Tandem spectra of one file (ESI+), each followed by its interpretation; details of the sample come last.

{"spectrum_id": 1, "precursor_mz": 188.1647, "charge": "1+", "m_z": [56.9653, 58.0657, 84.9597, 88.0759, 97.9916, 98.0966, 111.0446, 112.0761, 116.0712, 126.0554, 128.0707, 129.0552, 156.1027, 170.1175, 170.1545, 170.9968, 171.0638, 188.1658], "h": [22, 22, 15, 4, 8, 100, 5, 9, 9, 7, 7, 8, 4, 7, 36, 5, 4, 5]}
C10H22NO2+; most likely C10H21NO2 as [M+H]+. No structure assigned. It comes off at 0.4 min.
Peak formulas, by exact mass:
  188.1658 precursor
  170.1545 C10H20NO+
  116.0712 C5H10NO2+
  98.0966 C6H12N+
  88.0759 C4H10NO+
  58.0657 C3H8N+

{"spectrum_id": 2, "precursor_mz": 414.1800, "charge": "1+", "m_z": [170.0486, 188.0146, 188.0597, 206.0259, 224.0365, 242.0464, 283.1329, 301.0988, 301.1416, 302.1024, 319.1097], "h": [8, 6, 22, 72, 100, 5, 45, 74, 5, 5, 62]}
Formula candidates: C16H34NO7P2+ 0.20. It comes off at 1.0 min.

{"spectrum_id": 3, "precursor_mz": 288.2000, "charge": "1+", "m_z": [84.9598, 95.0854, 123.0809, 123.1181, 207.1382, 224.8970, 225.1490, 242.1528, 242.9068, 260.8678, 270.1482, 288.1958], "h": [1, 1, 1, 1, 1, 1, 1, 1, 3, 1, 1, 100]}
Low-mass fragments fit 95.0854 C7H11+. It comes off at 2.4 min.

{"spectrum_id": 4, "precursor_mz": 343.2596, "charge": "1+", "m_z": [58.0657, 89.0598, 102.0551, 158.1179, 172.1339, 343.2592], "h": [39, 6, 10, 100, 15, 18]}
Formula candidates: C18H35N2O4+ 0.90. Top candidate: [M+H]+ of C18H34N2O4. If C18H35N2O4+: fragment formulas: 172.1339 C9H18NO2+, 158.1179 C8H16NO2+, 102.0551 C4H8NO2+, 58.0657 C3H8N+. It comes off at 2.2 min.

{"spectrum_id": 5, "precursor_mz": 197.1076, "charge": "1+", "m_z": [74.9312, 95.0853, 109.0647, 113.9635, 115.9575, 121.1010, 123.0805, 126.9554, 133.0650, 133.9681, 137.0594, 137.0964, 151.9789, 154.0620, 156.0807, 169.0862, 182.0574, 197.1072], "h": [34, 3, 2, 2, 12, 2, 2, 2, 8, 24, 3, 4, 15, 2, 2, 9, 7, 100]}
Low-mass fragments fit 156.0807 C11H10N+, 121.1010 C9H13+, 95.0853 C7H11+. It comes off at 2.3 min.

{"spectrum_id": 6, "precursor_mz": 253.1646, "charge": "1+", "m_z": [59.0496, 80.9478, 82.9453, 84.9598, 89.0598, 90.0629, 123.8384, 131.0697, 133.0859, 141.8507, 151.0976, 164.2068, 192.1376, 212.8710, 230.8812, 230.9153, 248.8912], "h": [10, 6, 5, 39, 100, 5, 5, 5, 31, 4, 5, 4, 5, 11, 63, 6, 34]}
C11H25O6+; most likely C11H24O6 as [M+H]+. No structure assigned. Some main peaks are unassigned, so the spectrum may be mixed. It comes off at 1.6 min.

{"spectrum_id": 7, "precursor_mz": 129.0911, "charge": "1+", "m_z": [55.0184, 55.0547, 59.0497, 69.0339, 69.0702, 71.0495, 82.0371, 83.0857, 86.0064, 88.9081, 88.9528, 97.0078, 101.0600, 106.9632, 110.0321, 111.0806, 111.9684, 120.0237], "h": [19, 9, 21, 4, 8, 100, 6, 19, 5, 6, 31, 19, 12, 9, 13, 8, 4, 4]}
C7H13O2+; most likely C7H12O2 as [M+H]+. No structure assigned. It comes off at 1.2 min.
Peak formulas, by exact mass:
  111.0806 C7H11O+
  101.0600 C5H9O2+
  83.0857 C6H11+
  71.0495 C4H7O+
  69.0702 C5H9+
  69.0339 C4H5O+
  59.0497 C3H7O+
  55.0547 C4H7+
  55.0184 C3H3O+

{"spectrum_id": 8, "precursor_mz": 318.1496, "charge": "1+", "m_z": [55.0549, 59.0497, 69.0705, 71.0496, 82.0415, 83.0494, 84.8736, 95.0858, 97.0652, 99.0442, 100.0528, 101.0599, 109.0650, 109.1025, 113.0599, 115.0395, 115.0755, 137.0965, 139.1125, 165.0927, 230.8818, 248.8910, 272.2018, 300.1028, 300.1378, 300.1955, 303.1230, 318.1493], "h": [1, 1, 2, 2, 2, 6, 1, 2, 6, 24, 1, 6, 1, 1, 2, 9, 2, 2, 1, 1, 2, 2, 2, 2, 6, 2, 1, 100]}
Formula candidates: C18H21FNO3+ 0.50; C13H24N3O4S+ 0.21. Top candidate: [M+H]+ of C18H20FNO3. If C18H21FNO3+: fragment formulas: 165.0927 C7H14FO3+, 139.1125 C9H15O+, 115.0755 C6H11O2+, 115.0395 C5H7O3+, 113.0599 C6H9O2+, 109.0650 C7H9O+, 101.0599 C5H9O2+, 99.0442 C5H7O2+, 97.0652 C6H9O+, 95.0858 C7H11+, 83.0494 C5H7O+, 71.0496 C4H7O+, 69.0705 C5H9+, 59.0497 C3H7O+, 55.0549 C4H7+. It comes off at 2.7 min.

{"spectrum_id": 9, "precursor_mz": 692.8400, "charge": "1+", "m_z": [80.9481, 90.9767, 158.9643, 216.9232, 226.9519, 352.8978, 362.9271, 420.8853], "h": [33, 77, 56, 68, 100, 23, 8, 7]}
Reads as inorganic or metal-containing ion. It comes off at 0.3 min.

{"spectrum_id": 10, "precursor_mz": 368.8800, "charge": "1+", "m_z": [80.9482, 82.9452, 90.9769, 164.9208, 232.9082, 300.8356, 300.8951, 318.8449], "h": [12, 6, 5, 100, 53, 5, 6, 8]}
Reads as inorganic or metal-containing ion. A better scan would help confirm this. It comes off at 0.3 min.

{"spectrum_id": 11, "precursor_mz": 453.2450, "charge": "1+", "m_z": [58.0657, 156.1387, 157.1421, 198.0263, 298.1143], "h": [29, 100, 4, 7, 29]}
Formula candidates: C19H37N2O10+ 0.09. Low-mass fragments fit 58.0657 C3H8N+. It comes off at 0.4 min.

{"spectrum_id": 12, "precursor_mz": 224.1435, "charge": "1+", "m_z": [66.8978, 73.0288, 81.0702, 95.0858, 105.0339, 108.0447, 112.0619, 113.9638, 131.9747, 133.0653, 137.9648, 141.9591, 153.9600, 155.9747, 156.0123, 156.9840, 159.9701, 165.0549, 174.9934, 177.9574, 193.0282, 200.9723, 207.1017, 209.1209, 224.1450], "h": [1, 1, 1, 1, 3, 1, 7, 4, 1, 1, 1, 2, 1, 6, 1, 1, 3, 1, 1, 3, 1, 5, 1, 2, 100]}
No annotation. It comes off at 2.6 min.

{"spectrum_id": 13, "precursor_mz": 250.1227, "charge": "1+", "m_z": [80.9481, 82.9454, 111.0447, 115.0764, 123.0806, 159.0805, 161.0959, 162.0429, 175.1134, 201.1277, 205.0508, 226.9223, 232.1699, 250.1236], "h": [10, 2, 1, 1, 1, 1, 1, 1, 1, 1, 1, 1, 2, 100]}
Ion formula probably C17H16NO+. This ion alone may not settle the call. It comes off at 2.4 min.

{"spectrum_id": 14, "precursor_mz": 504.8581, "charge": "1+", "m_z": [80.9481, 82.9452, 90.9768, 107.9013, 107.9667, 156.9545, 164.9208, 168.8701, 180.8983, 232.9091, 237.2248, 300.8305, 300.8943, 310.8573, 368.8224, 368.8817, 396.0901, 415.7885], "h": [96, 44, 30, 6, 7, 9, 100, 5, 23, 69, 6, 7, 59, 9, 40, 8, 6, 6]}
Reads as inorganic or metal-containing ion. It comes off at 0.3 min.

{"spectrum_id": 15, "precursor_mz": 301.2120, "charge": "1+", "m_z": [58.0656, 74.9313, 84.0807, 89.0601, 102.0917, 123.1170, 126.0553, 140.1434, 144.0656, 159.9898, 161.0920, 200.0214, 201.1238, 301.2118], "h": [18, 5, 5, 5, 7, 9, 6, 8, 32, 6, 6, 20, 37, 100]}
Low-mass fragments fit 161.0920 C6H13N2O3+, 144.0656 C6H10NO3+, 140.1434 C9H18N+, 123.1170 C9H15+, 89.0601 C4H9O2+, 84.0807 C5H10N+, 58.0656 C3H8N+. It comes off at 0.4 min.

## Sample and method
Source given for the study: environmental samples
Mass spectrometer: Q Exactive
Preparation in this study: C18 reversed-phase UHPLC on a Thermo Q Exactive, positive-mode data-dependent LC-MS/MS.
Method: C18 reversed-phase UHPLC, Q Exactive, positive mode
Project: EMP 500 Metabolomics
